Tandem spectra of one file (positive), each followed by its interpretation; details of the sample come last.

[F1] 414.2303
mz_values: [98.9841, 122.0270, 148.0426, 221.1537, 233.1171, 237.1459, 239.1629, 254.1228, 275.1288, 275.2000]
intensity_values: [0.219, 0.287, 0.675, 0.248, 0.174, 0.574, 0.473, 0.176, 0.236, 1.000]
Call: Tentative composition C21H36NO5S+. Retention 3.7 min.
Ranked candidates for C21H32O5S [M+NH4]+: pregnenolone sulfate, CC(=O)C1CCC2C3CC=C4CC(OS(=O)(=O)O)CCC4(C)C3CCC12C: 0.30; other: 0.70
Peaks: m/z 122.0270 C3H8NO2S+; m/z 148.0426 C5H10NO2S+; m/z 221.1537 C14H21O2+ (loss of C7H15NO3S); m/z 233.1171 C14H17O3+ (loss of C7H19NO2S); m/z 239.1629 C14H23O3+ (loss of C7H13NO2S); m/z 275.2000 C18H27O2+ (loss of C3H9NO3S)

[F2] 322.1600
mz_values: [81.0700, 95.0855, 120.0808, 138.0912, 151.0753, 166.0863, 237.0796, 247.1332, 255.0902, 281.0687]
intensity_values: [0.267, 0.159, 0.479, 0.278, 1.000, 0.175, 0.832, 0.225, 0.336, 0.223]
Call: Low-mass fragments fit 120.0808 C8H10N+, 95.0855 C7H11+, 81.0700 C6H9+. Formula: undetermined. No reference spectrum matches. Retention 3.7 min.

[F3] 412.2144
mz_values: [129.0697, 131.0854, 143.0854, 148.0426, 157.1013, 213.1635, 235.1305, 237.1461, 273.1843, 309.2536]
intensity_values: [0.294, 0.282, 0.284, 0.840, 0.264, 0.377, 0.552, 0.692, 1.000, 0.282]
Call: Likely formula C21H33NO5S ([M+H]+, ion C21H34NO5S+). Retention 3.7 min.
Peaks: m/z 129.0697 C10H9+; m/z 131.0854 C10H11+; m/z 143.0854 C11H11+; m/z 148.0426 C5H10NO2S+; m/z 157.1013 C12H13+; m/z 213.1635 C16H21+ (loss of C5H13NO5S); m/z 273.1843 C18H25O2+ (loss of C3H9NO3S)

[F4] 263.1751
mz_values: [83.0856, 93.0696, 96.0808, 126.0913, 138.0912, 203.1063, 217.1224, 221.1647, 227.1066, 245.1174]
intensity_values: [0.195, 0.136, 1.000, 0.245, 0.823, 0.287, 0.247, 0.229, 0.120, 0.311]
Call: Tentative composition C15H23N2O2+. Retention 3.7 min.
Peaks: m/z 83.0856 C6H11+ (loss of C9H12N2O2); m/z 93.0696 C7H9+ (loss of C8H14N2O2); m/z 96.0808 C6H10N+ (loss of C9H13NO2); m/z 126.0913 C7H12NO+ (loss of C8H11NO); m/z 138.0912 C8H12NO+ (loss of C7H11NO); m/z 203.1063 C13H15O2+ (loss of C2H8N2); m/z 217.1224 C14H17O2+ (loss of CH6N2); m/z 221.1647 C13H21N2O+ (loss of C2H2O)

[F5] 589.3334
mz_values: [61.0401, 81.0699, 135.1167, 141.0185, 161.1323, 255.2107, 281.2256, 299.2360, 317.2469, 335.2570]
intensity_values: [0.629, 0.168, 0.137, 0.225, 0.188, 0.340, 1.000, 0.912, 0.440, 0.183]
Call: Low-mass fragments fit 161.1323 C12H17+, 141.0185 C6H5O4+, 135.1167 C10H15+, 81.0699 C6H9+. Formula candidates: C28H49N2O11+ (score 0.15, explains 97%). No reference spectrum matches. Retention 3.7 min.

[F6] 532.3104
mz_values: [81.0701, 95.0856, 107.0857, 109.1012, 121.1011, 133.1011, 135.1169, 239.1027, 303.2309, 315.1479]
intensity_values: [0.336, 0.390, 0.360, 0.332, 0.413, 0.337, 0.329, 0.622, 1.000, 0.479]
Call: Tentative composition C26H46NO10+. Retention 3.8 min.
Peaks: m/z 81.0701 C6H9+; m/z 95.0856 C7H11+; m/z 107.0857 C8H11+; m/z 109.1012 C8H13+; m/z 121.1011 C9H13+; m/z 133.1011 C10H13+; m/z 135.1169 C10H15+; m/z 303.2309 C20H31O2+

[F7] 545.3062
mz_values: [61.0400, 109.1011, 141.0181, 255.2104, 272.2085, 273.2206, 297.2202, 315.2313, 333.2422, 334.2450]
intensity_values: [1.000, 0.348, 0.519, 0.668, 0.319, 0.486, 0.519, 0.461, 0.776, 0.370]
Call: Low-mass fragments fit 109.1011 C8H13+. Formula candidates: C26H45N2O10+ (score 0.29, explains 96%). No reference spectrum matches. Retention 3.8 min.

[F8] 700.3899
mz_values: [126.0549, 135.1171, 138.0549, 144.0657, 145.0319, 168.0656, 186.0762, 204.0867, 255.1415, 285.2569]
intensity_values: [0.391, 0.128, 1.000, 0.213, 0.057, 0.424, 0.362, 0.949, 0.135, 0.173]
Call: Likely formula C35H57NO13 ([M+H]+, ion C35H58NO13+). Likely class: Steroids and steroid derivatives. Retention 4.1 min.
Peaks: m/z 126.0549 C6H8NO2+; m/z 135.1171 C10H15+; m/z 138.0549 C7H8NO2+; m/z 144.0657 C6H10NO3+; m/z 168.0656 C8H10NO3+; m/z 186.0762 C8H12NO4+; m/z 204.0867 C8H14NO5+; m/z 285.2569 C21H33+

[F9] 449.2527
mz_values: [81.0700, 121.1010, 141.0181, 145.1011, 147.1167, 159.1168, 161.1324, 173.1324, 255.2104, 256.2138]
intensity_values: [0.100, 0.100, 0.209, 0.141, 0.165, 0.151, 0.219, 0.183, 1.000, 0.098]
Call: [M+H-H2O]+ of C25H38O8; a weak lead is Androsterone glucuronide, CC12CCC3C(CCC4CC(OC5OC(C(=O)O)C(O)C(O)C5O)CCC43C)C1CCC2=O or something close to it. Likely class: Steroids and steroid derivatives. Retention 4.2 min.
Ranked candidates for C25H38O8 [M+H-H2O]+: Androsterone glucuronide, CC12CCC3C(CCC4CC(OC5OC(C(=O)O)C(O)C(O)C5O)CCC43C)C1CCC2=O: 0.57; CC12CCC3C(CCC4CC(OC(=O)C(O)C(O)C(O)C(O)C=O)CCC43C)C1CCC2=O: 0.05; 5alpha-dihydrotestosterone 17-O-(beta-glucuronate), CC12CCC(=O)CC1CCC1C2CCC2(C)C(OC3OC(C(=O)O)C(O)C(O)C3O)CCC12: 0.05; other: 0.33
Peaks: m/z 81.0700 C6H9+; m/z 121.1010 C9H13+; m/z 141.0181 C6H5O4+; m/z 145.1011 C11H13+; m/z 147.1167 C11H15+; m/z 159.1168 C12H15+; m/z 161.1324 C12H17+; m/z 173.1324 C13H17+; m/z 255.2104 C19H27+ (loss of C6H10O7)

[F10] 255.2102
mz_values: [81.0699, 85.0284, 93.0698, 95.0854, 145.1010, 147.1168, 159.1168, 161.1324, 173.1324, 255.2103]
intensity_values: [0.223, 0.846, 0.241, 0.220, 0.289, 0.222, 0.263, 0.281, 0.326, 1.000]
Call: The ion is C19H27+. Likely class: Steroids and steroid derivatives. Retention 4.2 min.
Ranked candidates for C19H30O2 [M+H-2H2O]+: CC12C=CCC1C1C(O)CC3CC(O)CCC3(C)C1CC2: 0.10; other: 0.90
Peaks: m/z 81.0699 C6H9+ (loss of C13H18); m/z 93.0698 C7H9+ (loss of C12H18); m/z 95.0854 C7H11+ (loss of C12H16); m/z 145.1010 C11H13+ (loss of C8H14); m/z 147.1168 C11H15+ (loss of C8H12); m/z 159.1168 C12H15+ (loss of C7H12); m/z 161.1324 C12H17+ (loss of C7H10); m/z 173.1324 C13H17+ (loss of C6H10); m/z 255.2103 C19H27+ precursor

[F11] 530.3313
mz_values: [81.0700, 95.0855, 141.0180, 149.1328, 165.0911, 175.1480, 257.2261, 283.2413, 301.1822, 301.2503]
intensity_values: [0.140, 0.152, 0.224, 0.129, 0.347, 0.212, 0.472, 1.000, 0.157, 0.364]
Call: Likely formula C27H44O9 ([M+NH4]+, ion C27H48NO9+). Likely class: Steroids and steroid derivatives. Retention 4.3 min.
Peaks: m/z 81.0700 C6H9+; m/z 95.0855 C7H11+; m/z 141.0180 C6H5O4+; m/z 149.1328 C11H17+; m/z 165.0911 C10H13O2+; m/z 175.1480 C13H19+; m/z 257.2261 C19H29+; m/z 283.2413 C21H31+

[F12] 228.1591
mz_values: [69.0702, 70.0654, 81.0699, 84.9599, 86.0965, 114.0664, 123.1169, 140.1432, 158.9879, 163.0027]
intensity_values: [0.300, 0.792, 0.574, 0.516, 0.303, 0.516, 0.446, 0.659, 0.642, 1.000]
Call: Likely formula C12H21NO3 ([M+H]+, ion C12H22NO3+). Likely class: Carboxylic acids and derivatives. This scan alone may not settle the call. Retention 4.3 min.
Peaks: m/z 69.0702 C5H9+ (loss of C7H13NO3); m/z 70.0654 C4H8N+ (loss of C8H14O3); m/z 81.0699 C6H9+ (loss of C6H13NO3); m/z 86.0965 C5H12N+ (loss of C7H10O3); m/z 123.1169 C9H15+ (loss of C3H7NO3); m/z 140.1432 C9H18N+ (loss of C3H4O3)

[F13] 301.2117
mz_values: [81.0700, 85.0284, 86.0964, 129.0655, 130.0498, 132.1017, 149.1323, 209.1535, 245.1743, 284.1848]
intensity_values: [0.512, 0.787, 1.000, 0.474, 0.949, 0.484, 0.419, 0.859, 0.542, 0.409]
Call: [M+H]+ of C15H28N2O4; probably Gln-C10:0, CCCCCCCCCC(=O)NC(CCC(N)=O)C(=O)O or a near isomer. Likely class: Carboxylic acids and derivatives. Retention 4.3 min.
Ranked candidates for C15H28N2O4 [M+H]+: Gln-C10:0, CCCCCCCCCC(=O)NC(CCC(N)=O)C(=O)O: 0.09; other: 0.91
Peaks: m/z 81.0700 C6H9+; m/z 85.0284 C4H5O2+; m/z 86.0964 C5H12N+; m/z 129.0655 C5H9N2O2+ (loss of C10H20O2); m/z 130.0498 C5H8NO3+ (loss of C10H21NO); m/z 132.1017 C6H14NO2+ (loss of C9H15NO2); m/z 149.1323 C11H17+ (loss of C4H12N2O4); m/z 209.1535 C13H21O2+ (loss of C2H8N2O2); m/z 245.1743 C13H25O4+ (loss of C2H4N2); m/z 284.1848 C15H26NO4+ (loss of NH3)

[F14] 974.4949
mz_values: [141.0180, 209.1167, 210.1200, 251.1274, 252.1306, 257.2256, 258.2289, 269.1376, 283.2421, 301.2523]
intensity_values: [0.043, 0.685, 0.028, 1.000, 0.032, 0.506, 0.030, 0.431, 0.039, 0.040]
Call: Tentative composition C47H76NO20+. Retention 4.5 min.
Peaks: m/z 141.0180 C6H5O4+; m/z 209.1167 C12H17O3+; m/z 251.1274 C14H19O4+; m/z 257.2256 C19H29+; m/z 269.1376 C14H21O5+

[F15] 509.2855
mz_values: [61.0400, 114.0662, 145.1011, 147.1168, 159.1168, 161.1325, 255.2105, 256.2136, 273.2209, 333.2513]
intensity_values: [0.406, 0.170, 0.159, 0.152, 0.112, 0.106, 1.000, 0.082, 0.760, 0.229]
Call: Likely formula C26H40N2O8 ([M+H]+, ion C26H41N2O8+). Retention 4.6 min.
Peaks: m/z 145.1011 C11H13+; m/z 147.1168 C11H15+; m/z 159.1168 C12H15+; m/z 161.1325 C12H17+; m/z 255.2105 C19H27+; m/z 273.2209 C19H29O+

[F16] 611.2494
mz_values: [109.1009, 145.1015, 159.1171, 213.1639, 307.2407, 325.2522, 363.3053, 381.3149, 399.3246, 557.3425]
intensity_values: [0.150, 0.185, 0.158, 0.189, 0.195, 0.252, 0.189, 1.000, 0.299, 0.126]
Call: Low-mass fragments fit 159.1171 C12H15+, 145.1015 C11H13+, 109.1009 C8H13+. Formula candidates: C30H43O11S+ (score 0.10, explains 95%). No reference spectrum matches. Retention 4.6 min.

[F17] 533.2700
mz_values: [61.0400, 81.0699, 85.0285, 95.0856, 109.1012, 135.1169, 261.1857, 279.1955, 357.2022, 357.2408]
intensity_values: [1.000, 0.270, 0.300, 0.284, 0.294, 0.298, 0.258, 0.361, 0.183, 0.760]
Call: Likely formula C27H42O9 ([M+Na]+, ion C27H42NaO9+). Retention 4.7 min.
Peaks: m/z 81.0699 C6H9+; m/z 85.0285 C4H5O2+; m/z 95.0856 C7H11+; m/z 109.1012 C8H13+; m/z 135.1169 C10H15+; m/z 261.1857 C17H25O2+; m/z 279.1955 C17H27O3+; m/z 357.2022 C20H30NaO4+ (loss of C7H12O5); m/z 357.2408 C21H34NaO3+ (loss of C6H8O6)

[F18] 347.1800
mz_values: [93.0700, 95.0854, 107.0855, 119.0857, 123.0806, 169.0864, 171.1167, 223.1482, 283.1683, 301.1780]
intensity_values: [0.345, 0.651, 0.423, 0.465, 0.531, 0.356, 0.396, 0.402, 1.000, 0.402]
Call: Low-mass fragments fit 171.1167 C13H15+, 169.0864 C9H13O3+, 123.0806 C8H11O+, 119.0857 C9H11+, 107.0855 C8H11+, 95.0854 C7H11+, 93.0700 C7H9+. Formula: undetermined. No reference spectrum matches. Retention 4.7 min.

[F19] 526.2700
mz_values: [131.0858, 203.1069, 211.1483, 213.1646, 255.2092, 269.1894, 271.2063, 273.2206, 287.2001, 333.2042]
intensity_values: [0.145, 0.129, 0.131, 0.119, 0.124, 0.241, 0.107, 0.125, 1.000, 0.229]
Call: Low-mass fragments fit 131.0858 C10H11+. Formula candidates: C32H36N3O4+ (score 0.12, explains 88%). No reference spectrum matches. Retention 4.7 min.

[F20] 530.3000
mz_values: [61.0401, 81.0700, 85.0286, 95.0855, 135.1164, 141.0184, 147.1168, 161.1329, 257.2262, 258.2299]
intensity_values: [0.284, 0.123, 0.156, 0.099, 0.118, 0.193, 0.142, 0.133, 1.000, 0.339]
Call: Low-mass fragments fit 161.1329 C12H17+, 147.1168 C11H15+, 135.1164 C10H15+, 95.0855 C7H11+, 85.0286 C4H5O2+, 81.0700 C6H9+. Formula candidates: C32H40N3O4+ (score 0.11, explains 95%). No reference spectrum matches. Retention 4.7 min.

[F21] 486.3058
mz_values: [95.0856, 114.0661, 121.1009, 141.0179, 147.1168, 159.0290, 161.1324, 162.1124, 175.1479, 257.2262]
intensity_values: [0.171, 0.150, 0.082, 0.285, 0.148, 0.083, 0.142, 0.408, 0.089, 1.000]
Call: Low-mass fragments fit 162.1124 C7H16NO3+, 161.1324 C12H17+, 147.1168 C11H15+, 121.1009 C9H13+, 114.0661 C4H8N3O+, 95.0856 C7H11+. Formula: undetermined. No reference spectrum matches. Retention 4.8 min.

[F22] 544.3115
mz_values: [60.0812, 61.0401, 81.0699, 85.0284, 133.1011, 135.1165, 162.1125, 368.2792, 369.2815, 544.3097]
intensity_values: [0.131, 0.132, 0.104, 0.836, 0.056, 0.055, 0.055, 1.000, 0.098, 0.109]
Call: Likely formula C27H45NO10 ([M+H]+, ion C27H46NO10+). Retention 4.8 min.
Peaks: m/z 60.0812 C3H10N+; m/z 81.0699 C6H9+; m/z 85.0284 C4H5O2+; m/z 133.1011 C10H13+; m/z 135.1165 C10H15+; m/z 162.1125 C7H16NO3+; m/z 368.2792 C21H38NO4+ (loss of C6H8O6); m/z 544.3097 C27H46NO10+ precursor

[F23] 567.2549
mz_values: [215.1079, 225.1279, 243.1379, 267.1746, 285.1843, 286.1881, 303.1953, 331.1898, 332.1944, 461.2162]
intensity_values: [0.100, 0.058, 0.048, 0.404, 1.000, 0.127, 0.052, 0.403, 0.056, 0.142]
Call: Formula candidates: C27H39N2O11+ (score 0.20, explains 89%). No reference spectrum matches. Retention 4.9 min.

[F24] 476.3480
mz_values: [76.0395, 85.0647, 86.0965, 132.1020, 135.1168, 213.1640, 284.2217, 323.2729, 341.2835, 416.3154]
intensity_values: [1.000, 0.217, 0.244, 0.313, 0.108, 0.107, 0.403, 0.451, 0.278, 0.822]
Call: Likely formula C27H45N3O4 ([M+H]+, ion C27H46N3O4+). Likely class: Steroids and steroid derivatives. This scan alone may not settle the call. Retention 5.0 min.
Ranked candidates for C27H45N3O4 [M+H]+: CC(CCC(=O)NCC(=O)O)C1CCC2C3CCC4CC(NC(N)=O)CCC4(C)C3CCC12C (in silico): 0.12; other: 0.88
Peaks: m/z 76.0395 C2H6NO2+; m/z 85.0647 C5H9O+; m/z 86.0965 C5H12N+; m/z 132.1020 C6H14NO2+; m/z 135.1168 C10H15+; m/z 213.1640 C16H21+; m/z 284.2217 C16H30NO3+ (loss of C11H16N2O); m/z 323.2729 C24H35+ (loss of C3H11N3O4); m/z 341.2835 C24H37O+ (loss of C3H9N3O3); m/z 416.3154 C26H42NO3+ (loss of CH4N2O)

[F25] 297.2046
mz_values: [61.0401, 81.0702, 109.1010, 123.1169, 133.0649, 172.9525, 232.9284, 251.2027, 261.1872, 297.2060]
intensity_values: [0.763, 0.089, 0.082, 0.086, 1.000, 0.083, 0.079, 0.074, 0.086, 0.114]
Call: Low-mass fragments fit 123.1169 C9H15+, 109.1010 C8H13+, 81.0702 C6H9+. Formula: undetermined. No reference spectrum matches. Retention 5.1 min.

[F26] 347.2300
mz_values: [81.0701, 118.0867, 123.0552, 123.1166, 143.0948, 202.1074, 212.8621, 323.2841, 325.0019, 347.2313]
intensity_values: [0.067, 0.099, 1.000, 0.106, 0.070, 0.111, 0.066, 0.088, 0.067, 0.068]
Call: Low-mass fragments fit 123.1166 C9H15+, 123.0552 C6H7N2O+, 118.0867 C5H12NO2+, 81.0701 C6H9+. Formula: undetermined. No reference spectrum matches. Retention 5.5 min.

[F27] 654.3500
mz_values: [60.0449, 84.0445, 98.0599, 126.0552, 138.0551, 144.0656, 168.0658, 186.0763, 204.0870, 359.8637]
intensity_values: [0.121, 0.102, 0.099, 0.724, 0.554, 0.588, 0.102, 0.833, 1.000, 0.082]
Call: Low-mass fragments fit 168.0658 C8H10NO3+, 144.0656 C6H10NO3+, 138.0551 C7H8NO2+, 126.0552 C6H8NO2+, 84.0445 C4H6NO+, 60.0449 C2H6NO+. Formula candidates: C33H52NO12+ (score 0.15, explains 82%). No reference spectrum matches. Retention 5.5 min.

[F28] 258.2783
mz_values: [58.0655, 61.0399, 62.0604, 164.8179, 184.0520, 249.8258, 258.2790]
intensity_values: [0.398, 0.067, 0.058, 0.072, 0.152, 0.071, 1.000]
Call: Tentative composition C16H36NO+. Retention 5.9 min.
Peaks: m/z 58.0655 C3H8N+; m/z 62.0604 C2H8NO+ (loss of C14H28); m/z 258.2790 C16H36NO+ precursor

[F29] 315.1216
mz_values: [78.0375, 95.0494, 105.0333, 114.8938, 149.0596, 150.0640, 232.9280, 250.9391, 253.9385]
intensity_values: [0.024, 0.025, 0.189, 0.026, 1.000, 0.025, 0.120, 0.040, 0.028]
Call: [M+H]+ of C18H18O5, probably Diethylene glycol dibenzoate, O=C(OCCOCCOC(=O)c1ccccc1)c1ccccc1. Retention 6.3 min.
Ranked candidates for C18H18O5 [M+H]+: Diethylene glycol dibenzoate, O=C(OCCOCCOC(=O)c1ccccc1)c1ccccc1: 0.83; other: 0.17
Peaks: m/z 105.0333 C7H5O+ benzoyl; m/z 149.0596 C9H9O2+ (loss of C9H10O3)

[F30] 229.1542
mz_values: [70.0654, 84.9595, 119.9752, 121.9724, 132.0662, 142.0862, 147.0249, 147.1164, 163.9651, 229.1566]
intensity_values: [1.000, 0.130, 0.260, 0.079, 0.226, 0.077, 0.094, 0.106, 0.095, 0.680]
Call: Low-mass fragments fit 147.1164 C11H15+, 142.0862 C7H12NO2+, 132.0662 C5H10NO3+, 70.0654 C4H8N+. Formula candidates: C11H21N2O3+ (score 0.31, explains 40%). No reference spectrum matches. Retention 6.4 min.

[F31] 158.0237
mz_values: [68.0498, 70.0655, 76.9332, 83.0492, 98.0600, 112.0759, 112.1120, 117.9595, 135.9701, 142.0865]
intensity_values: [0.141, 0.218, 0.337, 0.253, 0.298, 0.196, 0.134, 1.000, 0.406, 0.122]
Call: Low-mass fragments fit 83.0492 C5H7O+. Formula: undetermined. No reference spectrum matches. Retention 6.9 min.

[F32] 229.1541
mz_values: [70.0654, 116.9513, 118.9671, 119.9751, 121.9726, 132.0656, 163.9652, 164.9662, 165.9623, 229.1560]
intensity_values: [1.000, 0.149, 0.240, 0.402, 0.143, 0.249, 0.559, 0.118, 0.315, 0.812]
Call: The ion is C11H21N2O3+. Another ion of the same compound would help confirm this. Retention 7.1 min.

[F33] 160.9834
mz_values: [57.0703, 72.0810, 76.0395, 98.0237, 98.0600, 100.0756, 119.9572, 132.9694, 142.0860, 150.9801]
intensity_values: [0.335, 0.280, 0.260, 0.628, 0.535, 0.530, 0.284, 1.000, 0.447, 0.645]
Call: Formula: undetermined. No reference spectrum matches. Retention 7.2 min.

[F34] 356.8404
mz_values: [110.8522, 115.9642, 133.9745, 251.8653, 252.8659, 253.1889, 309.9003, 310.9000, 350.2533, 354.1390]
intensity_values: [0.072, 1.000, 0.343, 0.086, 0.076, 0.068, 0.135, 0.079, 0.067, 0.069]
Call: Likely inorganic or metal-containing ion. Retention 8.4 min.

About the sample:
Organism: Homo sapiens
MS platform: Q Exactive
Preparation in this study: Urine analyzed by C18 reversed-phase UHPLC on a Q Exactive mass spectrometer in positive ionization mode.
Material: urine
Clinical group: healthy
Method: C18 RP-UHPLC positive mode, Q Exactive
Project: SEED Grants - - Urine
